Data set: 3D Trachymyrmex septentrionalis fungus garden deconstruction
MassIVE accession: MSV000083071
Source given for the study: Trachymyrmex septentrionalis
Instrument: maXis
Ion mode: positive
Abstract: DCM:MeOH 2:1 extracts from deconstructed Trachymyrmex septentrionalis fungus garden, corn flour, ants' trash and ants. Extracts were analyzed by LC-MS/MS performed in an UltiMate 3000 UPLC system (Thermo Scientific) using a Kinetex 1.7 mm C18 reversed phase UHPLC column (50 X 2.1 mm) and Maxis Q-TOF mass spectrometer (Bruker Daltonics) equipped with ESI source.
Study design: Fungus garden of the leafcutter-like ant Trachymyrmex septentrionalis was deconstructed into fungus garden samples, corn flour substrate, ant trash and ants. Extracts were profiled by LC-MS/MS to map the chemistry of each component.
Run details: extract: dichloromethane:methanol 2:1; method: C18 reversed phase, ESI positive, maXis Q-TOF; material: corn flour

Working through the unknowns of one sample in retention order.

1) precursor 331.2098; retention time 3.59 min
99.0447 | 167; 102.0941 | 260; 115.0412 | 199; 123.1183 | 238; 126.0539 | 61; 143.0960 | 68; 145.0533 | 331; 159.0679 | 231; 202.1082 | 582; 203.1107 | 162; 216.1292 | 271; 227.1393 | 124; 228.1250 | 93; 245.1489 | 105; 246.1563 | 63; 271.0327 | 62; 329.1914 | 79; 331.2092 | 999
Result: By mass alone: 123.1183 C9H15+.

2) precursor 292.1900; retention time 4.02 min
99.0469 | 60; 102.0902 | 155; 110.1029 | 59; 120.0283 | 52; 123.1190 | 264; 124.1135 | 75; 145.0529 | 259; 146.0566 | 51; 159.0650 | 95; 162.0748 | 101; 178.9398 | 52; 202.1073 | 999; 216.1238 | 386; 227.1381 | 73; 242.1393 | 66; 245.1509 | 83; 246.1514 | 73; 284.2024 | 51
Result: Best ion formula, uncertain: C17H26NO3+. Some main peaks are unassigned, so the spectrum may be mixed.

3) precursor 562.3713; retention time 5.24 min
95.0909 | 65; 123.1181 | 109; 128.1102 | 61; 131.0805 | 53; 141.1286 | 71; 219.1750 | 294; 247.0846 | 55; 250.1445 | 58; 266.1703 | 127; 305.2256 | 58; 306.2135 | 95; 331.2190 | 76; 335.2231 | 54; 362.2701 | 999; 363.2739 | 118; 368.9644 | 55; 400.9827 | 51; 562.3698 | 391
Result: By mass alone: 141.1286 C9H17O+, 123.1181 C9H15+.

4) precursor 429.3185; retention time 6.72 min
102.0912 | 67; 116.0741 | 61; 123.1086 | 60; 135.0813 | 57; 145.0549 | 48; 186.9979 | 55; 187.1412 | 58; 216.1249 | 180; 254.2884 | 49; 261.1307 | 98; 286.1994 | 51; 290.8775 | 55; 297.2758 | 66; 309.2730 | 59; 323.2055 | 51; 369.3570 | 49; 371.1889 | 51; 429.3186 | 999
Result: Precursor loses C5H8O4 to 297.2758. By mass alone: 135.0813 C9H11O+.

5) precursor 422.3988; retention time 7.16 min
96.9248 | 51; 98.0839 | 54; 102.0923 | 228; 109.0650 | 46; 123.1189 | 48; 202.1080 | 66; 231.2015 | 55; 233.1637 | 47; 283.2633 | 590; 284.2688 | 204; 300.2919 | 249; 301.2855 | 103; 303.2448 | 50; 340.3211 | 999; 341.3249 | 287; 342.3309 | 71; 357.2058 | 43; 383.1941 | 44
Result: Formula candidates: C27H52NO2+ (46% of fragment height). The first would be C27H51NO2 as [M+H]+. Under C27H52NO2+: fragments: 340.3211 C21H42NO2+, 300.2919 C18H38NO2+, 283.2633 C18H35O2+, 109.0650 C7H9O+, 102.0923 C5H12NO+.

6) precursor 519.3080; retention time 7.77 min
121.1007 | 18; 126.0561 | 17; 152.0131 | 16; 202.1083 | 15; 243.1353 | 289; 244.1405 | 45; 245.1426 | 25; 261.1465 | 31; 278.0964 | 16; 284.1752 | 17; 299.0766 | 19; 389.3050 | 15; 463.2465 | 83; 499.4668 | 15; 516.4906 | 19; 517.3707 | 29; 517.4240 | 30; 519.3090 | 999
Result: Precursor loses C4H8 to 463.2465. By mass alone: 126.0561 C6H8NO2+.

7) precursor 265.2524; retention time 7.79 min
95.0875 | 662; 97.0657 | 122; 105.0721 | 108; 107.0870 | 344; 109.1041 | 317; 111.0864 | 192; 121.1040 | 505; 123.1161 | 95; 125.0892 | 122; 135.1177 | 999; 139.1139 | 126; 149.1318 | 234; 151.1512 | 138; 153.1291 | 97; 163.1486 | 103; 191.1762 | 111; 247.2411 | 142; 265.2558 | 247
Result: Best ion formula, uncertain: C18H33O+. This ion alone may not settle the call. Some main peaks are unassigned, so the spectrum may be mixed.

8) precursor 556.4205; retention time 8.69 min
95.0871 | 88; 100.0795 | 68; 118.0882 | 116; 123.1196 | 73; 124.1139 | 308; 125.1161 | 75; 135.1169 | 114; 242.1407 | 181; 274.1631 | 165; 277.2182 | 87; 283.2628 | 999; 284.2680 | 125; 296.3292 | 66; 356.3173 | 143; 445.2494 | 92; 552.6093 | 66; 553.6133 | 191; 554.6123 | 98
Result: By mass alone: 135.1169 C10H15+.

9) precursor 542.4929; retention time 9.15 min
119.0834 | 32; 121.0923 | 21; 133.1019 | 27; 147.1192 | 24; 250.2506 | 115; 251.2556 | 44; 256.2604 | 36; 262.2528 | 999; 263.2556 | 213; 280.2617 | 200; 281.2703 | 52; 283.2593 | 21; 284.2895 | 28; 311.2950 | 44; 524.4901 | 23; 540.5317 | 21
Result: A weak lead: Cer 36:4;O2, C36H65NO3, [M+H-H2O]+. This ion alone may not settle the call.
Peak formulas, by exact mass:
- 262.2528 = C18H32N+
- 311.2950 = C20H39O2+

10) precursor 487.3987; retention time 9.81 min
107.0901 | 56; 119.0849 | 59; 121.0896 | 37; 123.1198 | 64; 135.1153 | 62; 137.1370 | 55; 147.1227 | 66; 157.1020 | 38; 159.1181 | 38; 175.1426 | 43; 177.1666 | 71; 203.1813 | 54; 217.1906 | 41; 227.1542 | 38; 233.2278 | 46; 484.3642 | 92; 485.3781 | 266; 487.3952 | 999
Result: By mass alone: 159.1181 C12H15+, 157.1020 C12H13+.

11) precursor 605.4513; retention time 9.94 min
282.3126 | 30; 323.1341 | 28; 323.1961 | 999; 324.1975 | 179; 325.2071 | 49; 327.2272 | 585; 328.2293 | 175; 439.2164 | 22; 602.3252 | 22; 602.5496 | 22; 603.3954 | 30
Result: Formula candidates: C35H61N2O6+ (63% of fragment height).

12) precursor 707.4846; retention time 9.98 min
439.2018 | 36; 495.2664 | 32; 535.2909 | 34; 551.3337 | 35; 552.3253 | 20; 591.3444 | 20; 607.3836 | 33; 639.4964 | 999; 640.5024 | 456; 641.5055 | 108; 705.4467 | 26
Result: Best ion formula, uncertain: C42H68NaO7+. This ion alone may not settle the call.
